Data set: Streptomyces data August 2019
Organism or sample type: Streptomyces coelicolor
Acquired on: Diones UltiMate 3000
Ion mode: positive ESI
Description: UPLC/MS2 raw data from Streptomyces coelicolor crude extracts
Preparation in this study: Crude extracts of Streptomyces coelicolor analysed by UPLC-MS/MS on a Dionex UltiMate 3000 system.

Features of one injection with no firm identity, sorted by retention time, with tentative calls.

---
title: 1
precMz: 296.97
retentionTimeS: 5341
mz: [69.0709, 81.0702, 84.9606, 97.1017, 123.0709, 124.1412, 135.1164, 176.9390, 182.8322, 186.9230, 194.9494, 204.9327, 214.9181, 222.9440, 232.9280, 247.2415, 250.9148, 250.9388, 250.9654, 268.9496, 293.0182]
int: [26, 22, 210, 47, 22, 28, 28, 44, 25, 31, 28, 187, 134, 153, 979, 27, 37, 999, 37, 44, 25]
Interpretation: Reads as inorganic or metal-containing ion.

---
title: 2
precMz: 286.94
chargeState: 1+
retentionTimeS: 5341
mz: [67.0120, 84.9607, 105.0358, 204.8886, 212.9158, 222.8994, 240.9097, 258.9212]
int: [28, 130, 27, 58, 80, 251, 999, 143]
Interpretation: Reads as inorganic or metal-containing ion.

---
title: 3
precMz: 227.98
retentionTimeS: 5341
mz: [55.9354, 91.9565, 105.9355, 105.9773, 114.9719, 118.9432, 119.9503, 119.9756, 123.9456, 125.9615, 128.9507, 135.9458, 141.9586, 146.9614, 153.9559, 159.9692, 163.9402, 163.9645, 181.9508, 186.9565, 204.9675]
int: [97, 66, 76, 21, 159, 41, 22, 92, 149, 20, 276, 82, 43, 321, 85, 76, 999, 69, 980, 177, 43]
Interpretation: Reads as inorganic or metal-containing ion.
